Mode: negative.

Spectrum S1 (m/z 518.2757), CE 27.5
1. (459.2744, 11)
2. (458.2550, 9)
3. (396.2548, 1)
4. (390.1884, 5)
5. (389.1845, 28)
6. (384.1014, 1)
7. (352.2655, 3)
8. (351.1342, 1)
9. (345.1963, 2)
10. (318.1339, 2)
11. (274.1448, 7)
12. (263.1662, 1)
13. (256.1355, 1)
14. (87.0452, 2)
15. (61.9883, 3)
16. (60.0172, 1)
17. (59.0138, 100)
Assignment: Ion formula probably C28H40NO8-.

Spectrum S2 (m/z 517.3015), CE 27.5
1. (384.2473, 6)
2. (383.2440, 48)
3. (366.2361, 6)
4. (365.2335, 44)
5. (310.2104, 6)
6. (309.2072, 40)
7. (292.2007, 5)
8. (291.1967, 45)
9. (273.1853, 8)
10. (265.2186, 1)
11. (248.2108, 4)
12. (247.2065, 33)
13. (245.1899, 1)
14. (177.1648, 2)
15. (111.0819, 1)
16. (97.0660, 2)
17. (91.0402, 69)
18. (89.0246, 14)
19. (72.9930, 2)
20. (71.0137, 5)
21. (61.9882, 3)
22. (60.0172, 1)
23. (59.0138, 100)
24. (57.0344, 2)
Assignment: Ion formula probably C26H45O10-.

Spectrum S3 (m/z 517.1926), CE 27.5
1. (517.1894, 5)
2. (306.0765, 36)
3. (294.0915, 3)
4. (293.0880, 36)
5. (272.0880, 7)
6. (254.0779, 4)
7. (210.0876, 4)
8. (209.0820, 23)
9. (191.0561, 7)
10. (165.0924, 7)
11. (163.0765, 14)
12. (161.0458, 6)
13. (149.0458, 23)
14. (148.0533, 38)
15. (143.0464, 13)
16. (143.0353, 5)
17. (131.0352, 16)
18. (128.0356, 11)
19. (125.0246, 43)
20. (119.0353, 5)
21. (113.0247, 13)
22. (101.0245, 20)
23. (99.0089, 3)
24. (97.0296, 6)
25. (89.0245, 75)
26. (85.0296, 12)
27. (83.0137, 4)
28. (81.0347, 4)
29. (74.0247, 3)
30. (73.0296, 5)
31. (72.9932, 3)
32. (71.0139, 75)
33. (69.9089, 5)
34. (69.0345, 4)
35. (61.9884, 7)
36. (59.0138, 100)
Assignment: C23H33O13-; most likely C22H32O11 as [M+HCOO]-. No structure assigned.

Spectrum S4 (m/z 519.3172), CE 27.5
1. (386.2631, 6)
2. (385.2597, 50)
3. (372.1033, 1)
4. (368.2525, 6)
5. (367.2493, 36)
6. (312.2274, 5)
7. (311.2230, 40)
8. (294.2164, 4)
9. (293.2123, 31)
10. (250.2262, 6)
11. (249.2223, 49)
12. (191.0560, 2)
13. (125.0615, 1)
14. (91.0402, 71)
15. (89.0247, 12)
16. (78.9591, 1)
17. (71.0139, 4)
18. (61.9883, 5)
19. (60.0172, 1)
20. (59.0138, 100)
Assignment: Ion formula probably C26H47O10-.

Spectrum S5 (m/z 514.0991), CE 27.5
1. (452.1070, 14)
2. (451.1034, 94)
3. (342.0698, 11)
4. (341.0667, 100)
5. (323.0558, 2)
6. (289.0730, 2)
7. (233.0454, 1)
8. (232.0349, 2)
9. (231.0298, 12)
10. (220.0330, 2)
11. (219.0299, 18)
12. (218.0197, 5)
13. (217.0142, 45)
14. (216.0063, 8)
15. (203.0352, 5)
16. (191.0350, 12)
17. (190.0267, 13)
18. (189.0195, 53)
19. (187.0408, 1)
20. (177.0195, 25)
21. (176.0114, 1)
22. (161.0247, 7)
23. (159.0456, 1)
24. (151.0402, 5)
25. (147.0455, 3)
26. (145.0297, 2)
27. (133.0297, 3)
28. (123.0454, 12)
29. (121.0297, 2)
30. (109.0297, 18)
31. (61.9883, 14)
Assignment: Ranked ion formulas (unconfirmed): C16H26N3O12P2- (score 0.88, explains 100%). Fragments with one fitting formula: 123.0454 C7H7O2-, 109.0297 C6H5O2-.

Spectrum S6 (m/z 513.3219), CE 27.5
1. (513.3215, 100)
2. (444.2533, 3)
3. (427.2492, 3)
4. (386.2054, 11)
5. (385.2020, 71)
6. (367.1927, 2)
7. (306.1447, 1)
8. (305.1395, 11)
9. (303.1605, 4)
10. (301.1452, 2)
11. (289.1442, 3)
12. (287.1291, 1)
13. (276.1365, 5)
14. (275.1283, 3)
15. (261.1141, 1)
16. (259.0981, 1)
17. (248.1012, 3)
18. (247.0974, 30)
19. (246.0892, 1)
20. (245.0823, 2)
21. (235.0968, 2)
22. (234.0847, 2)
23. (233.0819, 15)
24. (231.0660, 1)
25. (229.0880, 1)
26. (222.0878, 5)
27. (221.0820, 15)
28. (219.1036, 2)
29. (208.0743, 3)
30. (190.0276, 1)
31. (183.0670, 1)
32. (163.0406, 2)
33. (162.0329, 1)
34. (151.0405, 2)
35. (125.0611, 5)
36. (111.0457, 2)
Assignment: Ion formula probably C31H45O6-.

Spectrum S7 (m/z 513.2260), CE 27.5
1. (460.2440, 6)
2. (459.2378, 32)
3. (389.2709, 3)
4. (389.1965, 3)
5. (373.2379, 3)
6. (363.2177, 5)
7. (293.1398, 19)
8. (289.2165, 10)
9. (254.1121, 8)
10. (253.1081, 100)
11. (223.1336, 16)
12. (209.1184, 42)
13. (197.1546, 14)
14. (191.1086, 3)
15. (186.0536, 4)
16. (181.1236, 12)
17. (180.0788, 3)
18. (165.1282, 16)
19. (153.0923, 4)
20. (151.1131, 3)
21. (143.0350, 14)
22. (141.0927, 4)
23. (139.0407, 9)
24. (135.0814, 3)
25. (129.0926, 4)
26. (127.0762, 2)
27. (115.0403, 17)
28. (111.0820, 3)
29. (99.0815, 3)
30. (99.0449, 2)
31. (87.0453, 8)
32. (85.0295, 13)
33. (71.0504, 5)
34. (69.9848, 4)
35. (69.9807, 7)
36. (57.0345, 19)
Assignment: Fragments with one fitting formula: 139.0407 C7H7O3-, 115.0403 C5H7O3-, 87.0453 C4H7O2-, 85.0295 C4H5O2-, 57.0345 C3H5O-.

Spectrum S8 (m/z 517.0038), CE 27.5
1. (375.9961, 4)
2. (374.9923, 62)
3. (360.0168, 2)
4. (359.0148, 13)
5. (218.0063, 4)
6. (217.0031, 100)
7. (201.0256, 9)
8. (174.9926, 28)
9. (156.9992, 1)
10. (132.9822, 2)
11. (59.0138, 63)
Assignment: Ranked ion formulas (unconfirmed): C17H13N2O15S- (score 0.12, explains 97%). Fragments with one fitting formula: 59.0138 C2H3O2-.

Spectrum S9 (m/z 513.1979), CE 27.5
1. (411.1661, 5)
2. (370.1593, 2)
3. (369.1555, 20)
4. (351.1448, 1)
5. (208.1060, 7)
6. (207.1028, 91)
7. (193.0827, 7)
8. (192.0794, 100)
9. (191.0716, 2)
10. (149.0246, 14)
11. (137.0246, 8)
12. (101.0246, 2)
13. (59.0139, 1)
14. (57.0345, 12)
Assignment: Ion formula probably C24H33O12-.

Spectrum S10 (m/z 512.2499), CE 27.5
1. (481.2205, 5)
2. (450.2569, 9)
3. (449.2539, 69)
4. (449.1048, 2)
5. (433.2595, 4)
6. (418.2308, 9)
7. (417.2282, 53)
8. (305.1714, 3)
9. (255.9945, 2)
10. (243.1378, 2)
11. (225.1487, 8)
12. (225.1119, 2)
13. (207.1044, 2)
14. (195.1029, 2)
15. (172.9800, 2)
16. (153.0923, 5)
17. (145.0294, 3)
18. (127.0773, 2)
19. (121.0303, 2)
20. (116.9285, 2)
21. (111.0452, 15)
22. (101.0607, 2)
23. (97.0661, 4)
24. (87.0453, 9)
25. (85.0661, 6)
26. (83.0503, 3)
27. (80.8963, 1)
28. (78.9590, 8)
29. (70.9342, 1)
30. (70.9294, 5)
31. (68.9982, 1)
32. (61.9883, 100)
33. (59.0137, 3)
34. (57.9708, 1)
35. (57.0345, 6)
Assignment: Fragments with one fitting formula: 111.0452 C6H7O2-, 87.0453 C4H7O2-, 85.0661 C5H9O-, 57.0345 C3H5O-.

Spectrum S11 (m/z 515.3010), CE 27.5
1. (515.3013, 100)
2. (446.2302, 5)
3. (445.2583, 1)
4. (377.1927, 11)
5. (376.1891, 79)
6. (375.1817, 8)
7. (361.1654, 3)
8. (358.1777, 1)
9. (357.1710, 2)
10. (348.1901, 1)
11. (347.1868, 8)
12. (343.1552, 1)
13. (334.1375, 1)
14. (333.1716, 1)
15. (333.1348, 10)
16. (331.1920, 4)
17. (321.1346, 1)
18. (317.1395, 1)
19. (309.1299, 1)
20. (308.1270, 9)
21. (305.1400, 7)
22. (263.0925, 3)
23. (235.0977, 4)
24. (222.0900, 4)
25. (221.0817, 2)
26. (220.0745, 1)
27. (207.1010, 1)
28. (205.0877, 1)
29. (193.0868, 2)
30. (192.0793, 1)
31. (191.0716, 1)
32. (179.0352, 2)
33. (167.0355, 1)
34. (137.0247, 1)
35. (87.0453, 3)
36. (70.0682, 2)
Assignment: Ion formula probably C30H43O7-.

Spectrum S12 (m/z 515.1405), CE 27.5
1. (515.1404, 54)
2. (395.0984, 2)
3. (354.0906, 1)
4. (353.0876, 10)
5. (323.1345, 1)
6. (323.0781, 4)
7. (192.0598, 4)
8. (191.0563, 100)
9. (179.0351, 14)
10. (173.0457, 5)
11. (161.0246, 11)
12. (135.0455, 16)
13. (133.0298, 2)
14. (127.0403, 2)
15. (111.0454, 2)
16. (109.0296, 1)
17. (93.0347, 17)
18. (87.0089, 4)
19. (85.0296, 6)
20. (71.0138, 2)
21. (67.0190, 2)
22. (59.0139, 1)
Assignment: Tentatively O=C(C=Cc1ccc(OC2OC(CO)C(O)C(O)C2O)c(O)c1)OC1CC(O)(C(=O)O)CC(O)C1O or a related isomer (C22H28O14, [M-H]-).
Structure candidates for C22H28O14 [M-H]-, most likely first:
0.34 O=C(C=Cc1ccc(OC2OC(CO)C(O)C(O)C2O)c(O)c1)OC1CC(O)(C(=O)O)CC(O)C1O
0.04 4-O-(4-O-glucopyranosylcaffeoyl)quinic acid, O=C(C=Cc1ccc(OC2OC(CO)C(O)C(O)C2O)c(O)c1)OC1C(O)CC(O)(C(=O)O)CC1O
0.62 none of these

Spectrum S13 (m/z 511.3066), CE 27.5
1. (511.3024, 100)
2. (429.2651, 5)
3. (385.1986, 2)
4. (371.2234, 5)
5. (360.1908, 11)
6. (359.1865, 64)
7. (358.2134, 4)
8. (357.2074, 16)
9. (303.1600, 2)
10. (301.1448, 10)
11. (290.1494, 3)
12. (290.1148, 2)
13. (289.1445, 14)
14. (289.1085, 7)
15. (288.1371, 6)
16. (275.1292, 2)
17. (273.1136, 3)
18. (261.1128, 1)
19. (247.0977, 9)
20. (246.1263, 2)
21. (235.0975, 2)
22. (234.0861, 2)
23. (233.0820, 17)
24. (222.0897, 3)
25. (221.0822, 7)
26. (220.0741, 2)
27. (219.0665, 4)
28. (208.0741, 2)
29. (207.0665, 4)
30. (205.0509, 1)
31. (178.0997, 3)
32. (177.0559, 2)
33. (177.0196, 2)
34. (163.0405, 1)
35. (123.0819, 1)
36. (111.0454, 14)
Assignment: Ranked ion formulas (unconfirmed): C31H43O6- (score 0.84, explains 88%). If right, neutral C31H44O6, [M-H]-. Fragments with one fitting formula: 111.0454 C6H7O2-.

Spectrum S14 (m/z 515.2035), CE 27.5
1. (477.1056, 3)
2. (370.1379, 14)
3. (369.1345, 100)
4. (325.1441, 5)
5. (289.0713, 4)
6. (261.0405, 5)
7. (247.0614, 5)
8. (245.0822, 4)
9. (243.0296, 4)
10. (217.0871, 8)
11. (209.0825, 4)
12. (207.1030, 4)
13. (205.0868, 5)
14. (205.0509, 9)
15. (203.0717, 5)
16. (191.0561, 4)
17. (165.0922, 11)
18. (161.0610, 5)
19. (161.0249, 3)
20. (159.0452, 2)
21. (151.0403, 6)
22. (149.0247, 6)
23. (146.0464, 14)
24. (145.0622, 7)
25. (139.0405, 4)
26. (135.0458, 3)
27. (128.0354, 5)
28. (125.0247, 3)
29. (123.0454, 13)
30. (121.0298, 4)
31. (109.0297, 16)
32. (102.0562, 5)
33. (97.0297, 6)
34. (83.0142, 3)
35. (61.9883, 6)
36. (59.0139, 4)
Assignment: Ranked ion formulas (unconfirmed): C26H31N2O9- (score 0.46, explains 100%). Fragments with one fitting formula: 145.0622 C5H9N2O3-, 128.0354 C5H6NO3-, 123.0454 C7H7O2-, 109.0297 C6H5O2-, 97.0297 C5H5O2-.

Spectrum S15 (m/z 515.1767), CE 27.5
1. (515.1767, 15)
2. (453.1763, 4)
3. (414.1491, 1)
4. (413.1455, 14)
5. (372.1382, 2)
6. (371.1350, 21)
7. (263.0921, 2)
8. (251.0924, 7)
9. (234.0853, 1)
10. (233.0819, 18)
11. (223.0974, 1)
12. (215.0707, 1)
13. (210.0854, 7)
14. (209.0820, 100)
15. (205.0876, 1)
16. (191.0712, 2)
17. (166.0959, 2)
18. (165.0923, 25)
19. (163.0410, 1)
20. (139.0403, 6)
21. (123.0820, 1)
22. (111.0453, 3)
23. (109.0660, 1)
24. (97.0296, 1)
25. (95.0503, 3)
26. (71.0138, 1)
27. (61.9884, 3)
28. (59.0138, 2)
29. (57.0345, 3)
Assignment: Ion formula probably C23H31O13-.

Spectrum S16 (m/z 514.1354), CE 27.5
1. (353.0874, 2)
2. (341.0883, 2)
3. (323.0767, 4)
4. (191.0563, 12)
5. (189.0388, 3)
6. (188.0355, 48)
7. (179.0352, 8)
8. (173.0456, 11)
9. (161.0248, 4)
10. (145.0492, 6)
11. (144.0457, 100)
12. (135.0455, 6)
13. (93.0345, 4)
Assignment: Ion formula probably C25H24NO11-.

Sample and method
Species named by the depositors: Hypericum longistylum
MS platform: Q Exactive
Title: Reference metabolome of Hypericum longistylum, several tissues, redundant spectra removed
